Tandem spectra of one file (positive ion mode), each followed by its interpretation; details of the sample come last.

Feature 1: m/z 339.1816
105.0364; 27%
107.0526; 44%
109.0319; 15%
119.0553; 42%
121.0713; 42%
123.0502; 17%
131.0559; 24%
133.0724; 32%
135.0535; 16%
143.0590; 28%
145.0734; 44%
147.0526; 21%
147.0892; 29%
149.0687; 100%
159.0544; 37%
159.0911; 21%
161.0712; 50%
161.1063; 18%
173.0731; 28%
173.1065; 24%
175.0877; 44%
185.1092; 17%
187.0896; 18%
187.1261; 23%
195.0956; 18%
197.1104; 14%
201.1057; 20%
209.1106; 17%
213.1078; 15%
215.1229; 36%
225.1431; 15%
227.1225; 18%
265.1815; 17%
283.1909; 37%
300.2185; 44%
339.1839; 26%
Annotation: Precursor loses C2H2O3 to 265.1815. No confident formula. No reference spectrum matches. Retention 407 s.

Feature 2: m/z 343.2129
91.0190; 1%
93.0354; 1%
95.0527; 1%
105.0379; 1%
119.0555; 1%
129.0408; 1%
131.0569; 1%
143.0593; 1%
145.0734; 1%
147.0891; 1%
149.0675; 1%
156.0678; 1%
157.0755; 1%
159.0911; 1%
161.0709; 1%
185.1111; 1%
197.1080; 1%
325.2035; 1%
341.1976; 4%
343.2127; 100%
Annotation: Low-mass fragments fit 157.0755 C10H9N2+. Tentative formulas, best first: C19H27N4O2+ (50% of fragment height). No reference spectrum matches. Retention 203 s.

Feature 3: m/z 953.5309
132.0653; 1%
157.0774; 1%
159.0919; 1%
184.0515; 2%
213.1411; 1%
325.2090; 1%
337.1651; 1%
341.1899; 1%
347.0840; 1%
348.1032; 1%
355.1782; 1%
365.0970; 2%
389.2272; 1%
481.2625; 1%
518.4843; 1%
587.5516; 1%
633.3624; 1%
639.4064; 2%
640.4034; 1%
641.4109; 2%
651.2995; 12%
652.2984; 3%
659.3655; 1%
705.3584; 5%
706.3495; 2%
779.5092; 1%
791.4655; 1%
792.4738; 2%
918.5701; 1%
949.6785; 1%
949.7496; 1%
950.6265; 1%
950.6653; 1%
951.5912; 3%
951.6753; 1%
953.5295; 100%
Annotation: Low-mass fragments fit 132.0653 C5H10NO3+. No confident formula. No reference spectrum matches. Retention 461 s.

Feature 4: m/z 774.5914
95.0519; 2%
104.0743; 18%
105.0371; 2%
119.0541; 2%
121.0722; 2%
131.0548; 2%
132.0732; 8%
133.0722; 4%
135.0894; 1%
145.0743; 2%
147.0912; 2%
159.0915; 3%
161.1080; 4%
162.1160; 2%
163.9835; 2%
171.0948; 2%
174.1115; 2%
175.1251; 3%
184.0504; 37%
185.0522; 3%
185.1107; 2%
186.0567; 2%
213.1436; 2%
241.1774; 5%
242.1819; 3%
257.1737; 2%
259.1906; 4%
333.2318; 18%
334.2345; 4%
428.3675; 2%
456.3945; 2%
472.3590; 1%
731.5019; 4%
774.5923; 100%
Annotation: No confident formula. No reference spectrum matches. Retention 476 s.

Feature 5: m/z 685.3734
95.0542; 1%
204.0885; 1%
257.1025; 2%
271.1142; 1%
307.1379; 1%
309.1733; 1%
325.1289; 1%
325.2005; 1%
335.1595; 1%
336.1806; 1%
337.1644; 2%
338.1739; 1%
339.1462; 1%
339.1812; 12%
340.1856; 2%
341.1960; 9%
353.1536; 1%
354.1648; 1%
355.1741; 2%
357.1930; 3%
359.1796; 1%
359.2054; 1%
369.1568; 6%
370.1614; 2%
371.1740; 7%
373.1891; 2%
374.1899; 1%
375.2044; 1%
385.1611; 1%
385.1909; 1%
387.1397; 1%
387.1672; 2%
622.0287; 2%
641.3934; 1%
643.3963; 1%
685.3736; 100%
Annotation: Tentative formulas, best first: C34H57N2O10S+ (92% of fragment height). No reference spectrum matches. Retention 147 s.

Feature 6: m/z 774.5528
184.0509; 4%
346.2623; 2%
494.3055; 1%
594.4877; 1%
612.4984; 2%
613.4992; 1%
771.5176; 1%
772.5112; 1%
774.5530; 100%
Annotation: Precursor loses C6H10O5 to 612.4984, C6H12O6 to 594.4877. No confident formula. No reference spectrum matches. Retention 560 s.

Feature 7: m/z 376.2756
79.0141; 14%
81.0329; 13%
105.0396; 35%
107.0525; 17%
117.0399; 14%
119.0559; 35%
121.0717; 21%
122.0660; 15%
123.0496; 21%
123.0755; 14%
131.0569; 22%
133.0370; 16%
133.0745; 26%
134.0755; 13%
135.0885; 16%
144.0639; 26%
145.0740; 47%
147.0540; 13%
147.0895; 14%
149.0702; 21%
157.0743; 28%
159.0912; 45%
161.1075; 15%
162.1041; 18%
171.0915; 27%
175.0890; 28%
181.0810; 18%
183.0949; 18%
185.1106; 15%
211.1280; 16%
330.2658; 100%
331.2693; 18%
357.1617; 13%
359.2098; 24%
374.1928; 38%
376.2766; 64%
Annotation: Low-mass fragments fit 171.0915 C11H11N2+, 161.1075 C10H13N2+. No confident formula. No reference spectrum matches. Retention 199 s.

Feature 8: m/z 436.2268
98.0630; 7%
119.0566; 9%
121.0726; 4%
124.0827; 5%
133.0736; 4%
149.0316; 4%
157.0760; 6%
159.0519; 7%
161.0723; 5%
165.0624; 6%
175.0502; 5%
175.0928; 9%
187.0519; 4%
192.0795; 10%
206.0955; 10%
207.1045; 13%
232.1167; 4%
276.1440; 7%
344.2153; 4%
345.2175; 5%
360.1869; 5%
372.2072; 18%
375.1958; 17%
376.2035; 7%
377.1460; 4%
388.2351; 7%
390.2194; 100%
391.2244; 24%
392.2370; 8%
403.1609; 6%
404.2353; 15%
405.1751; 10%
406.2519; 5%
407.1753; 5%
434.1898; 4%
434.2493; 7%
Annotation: Precursor loses CH2O2 to 390.2194. Low-mass fragments fit 157.0760 C10H9N2+. No confident formula. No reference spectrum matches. Retention 39 s.

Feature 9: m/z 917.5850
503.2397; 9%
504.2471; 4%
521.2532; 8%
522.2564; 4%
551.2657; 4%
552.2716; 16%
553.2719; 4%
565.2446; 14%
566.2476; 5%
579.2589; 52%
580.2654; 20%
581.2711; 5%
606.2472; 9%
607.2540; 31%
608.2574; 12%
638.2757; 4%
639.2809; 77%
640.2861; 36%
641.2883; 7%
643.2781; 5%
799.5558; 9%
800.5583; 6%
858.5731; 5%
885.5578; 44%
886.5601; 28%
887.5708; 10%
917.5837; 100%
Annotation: Precursor loses CH2O to 887.5708, CH4O to 885.5578. No confident formula. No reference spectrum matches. Retention 659 s.

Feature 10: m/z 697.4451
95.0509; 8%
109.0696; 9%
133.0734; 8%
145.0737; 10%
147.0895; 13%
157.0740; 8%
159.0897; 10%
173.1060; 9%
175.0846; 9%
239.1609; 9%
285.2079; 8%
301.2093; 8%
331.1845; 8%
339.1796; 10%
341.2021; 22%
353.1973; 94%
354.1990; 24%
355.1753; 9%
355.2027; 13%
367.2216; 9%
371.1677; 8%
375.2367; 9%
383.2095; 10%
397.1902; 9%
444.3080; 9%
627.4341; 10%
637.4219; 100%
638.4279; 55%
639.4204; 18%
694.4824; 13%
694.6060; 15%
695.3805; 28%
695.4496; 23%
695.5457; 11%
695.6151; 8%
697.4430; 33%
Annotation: Precursor loses C2H4O2 to 637.4219. No confident formula. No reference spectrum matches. Retention 507 s.

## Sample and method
Sample origin: Sarcophyton glaucum
Mass spectrometer: maXis
Preparation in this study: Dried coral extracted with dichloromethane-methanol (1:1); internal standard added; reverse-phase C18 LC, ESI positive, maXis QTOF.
Material: soft coral tissue, dried
Latitude and longitude as deposited: 7.08 N, 134.26 E
Extract: dichloromethane-methanol (1:1)
Method: C18 reverse phase, ESI positive, maXis
Genotype: clade D
Study: Sarcophyton coral samples from Palau
Tags: coral
